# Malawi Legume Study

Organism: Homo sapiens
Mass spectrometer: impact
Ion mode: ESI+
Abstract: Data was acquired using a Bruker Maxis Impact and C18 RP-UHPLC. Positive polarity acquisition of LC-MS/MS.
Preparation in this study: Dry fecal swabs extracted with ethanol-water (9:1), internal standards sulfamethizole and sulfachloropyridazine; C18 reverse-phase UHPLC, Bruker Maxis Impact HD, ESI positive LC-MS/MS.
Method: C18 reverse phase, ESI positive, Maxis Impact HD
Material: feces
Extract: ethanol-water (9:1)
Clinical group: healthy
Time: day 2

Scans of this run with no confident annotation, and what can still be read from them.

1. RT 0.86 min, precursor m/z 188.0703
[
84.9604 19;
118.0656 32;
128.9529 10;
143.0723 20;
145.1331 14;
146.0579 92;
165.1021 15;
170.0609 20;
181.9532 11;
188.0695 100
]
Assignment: Composition C11H10NO2+; not identified further.

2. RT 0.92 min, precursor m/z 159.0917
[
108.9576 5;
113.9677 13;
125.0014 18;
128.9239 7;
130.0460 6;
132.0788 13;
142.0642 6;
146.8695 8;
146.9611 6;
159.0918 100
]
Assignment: Composition C10H11N2+; not identified further. A better scan would help confirm this.

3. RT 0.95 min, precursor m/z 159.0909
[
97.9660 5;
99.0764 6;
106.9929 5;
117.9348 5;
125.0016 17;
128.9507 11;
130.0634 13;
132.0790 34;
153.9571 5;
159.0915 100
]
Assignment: Composition C10H11N2+; not identified further. A better scan would help confirm this.

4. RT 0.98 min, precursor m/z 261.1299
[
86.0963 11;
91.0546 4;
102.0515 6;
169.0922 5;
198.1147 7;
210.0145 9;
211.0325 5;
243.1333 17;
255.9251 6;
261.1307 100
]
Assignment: Small ions: 91.0546 C7H7+, 86.0963 C5H12N+. Often a marker: 91.0546 (benzyl or tropylium), 86.0963 (leucine or isoleucine immonium); isomers are possible.

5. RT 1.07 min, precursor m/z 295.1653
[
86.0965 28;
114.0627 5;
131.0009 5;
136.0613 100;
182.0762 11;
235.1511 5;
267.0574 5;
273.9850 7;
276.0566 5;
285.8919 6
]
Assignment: Small ions: 86.0965 C5H12N+. Often a marker: 86.0965 (leucine or isoleucine immonium); isomers are possible. Candidate ion formulas, none certain: C15H23N2O4+, score 0.15.

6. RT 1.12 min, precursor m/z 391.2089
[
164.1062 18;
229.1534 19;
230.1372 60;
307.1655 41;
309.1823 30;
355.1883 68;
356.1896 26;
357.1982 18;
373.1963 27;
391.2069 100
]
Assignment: Precursor loses H2O to 373.1963, 2 H2O to 355.1883, C6H10O5 to 229.1534. Candidate ion formulas, none certain: C17H31N2O8+, score 0.63. The first would be C17H30N2O8 as [M+H]+. Assuming C17H31N2O8+: fragments: 373.1963 C17H29N2O7+, 355.1883 C17H27N2O6+, 309.1823 C16H25N2O4+, 307.1655 C16H23N2O4+, 230.1372 C11H20NO4+, 229.1534 C11H21N2O3+, 164.1062 C10H14NO+.

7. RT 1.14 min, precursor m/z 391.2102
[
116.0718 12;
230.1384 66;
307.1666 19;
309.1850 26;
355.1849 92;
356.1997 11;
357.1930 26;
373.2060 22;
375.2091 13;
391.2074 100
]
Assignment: Small ions: 116.0718 C5H10NO2+.

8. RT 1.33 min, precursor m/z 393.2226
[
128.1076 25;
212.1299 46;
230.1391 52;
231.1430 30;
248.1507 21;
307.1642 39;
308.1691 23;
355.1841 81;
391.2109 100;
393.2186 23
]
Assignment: Candidate ion formulas, none certain: C17H33N2O8+, score 0.39.

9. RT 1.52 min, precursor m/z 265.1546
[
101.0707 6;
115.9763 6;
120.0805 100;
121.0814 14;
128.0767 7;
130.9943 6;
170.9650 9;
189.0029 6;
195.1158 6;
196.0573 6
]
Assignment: C14H21N2O3+; most likely C14H20N2O3 as [M+H]+. No structure assigned. Confidence 0.83.
Annotated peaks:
101.0707: C4H9N2O+
120.0805: C8H10N+
Candidates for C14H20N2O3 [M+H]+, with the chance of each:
Phenylalanylvaline, CC(C)C(NC(=O)C(N)Cc1ccccc1)C(=O)O, p=0.29
other, p=0.71

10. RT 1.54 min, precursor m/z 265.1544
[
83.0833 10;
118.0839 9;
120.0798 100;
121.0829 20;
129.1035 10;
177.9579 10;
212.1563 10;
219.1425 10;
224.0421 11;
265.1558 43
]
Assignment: C14H21N2O3+; most likely C14H20N2O3 as [M+H]+. No structure assigned. Likely class: Carboxylic acids and derivatives. Confidence 0.80.
Annotated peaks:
120.0798: C8H10N+
129.1035: C6H13N2O+
265.1558: C14H21N2O3+ precursor
Candidates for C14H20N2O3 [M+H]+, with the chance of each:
Phenylalanylvaline, CC(C)C(NC(=O)C(N)Cc1ccccc1)C(=O)O, p=0.22
other, p=0.78

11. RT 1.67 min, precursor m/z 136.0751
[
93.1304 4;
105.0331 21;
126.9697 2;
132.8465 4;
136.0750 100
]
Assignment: Best ion formula, uncertain: C8H10NO+. Confidence 0.64.
Annotated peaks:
105.0331: C7H5O+
136.0750: C8H10NO+ precursor

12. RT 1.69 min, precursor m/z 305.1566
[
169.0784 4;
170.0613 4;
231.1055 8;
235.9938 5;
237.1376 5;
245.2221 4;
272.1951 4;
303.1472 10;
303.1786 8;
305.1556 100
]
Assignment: Composition C12H26NaO7+; not identified further. Another ion of the same compound would help confirm this.

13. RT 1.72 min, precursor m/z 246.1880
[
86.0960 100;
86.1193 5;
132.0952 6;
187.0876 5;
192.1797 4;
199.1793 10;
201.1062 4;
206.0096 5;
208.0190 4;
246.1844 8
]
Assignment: Small ions: 86.0960 C5H12N+. Often a marker: 86.0960 (leucine or isoleucine immonium); isomers are possible. Candidate ion formulas, none certain: C13H28NOS+, score 0.11.

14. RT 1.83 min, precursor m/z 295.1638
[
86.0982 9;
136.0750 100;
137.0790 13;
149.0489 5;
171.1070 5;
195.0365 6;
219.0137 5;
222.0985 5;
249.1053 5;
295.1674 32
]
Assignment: C15H23N2O4+; most likely C15H22N2O4 as [M+H]+. No structure assigned. Likely class: Carboxylic acids and derivatives. Confidence 0.79.
Annotated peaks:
86.0982: C5H12N+
136.0750: C8H10NO+
295.1674: C15H23N2O4+ precursor

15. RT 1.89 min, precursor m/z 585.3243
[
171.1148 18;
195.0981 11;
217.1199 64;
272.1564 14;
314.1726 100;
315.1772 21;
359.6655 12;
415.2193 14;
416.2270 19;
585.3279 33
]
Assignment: C26H45N6O9+; most likely C26H44N6O9 as [M+H]+. No structure assigned. Likely class: Polypeptides. A better scan would help confirm this. Confidence 0.91.
Annotated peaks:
272.1564: C7H22N5O6+
416.2270: C20H34NO8+
585.3279: C26H45N6O9+ precursor
Candidates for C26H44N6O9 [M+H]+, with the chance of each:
CC(N)C(=O)NC(C(=O)NC(C(=O)N1CCCC1C(=O)N1CCCC1C(=O)NC(C(=O)O)C(C)O)C(C)O)C(C)C (in silico), p=0.14
other, p=0.86
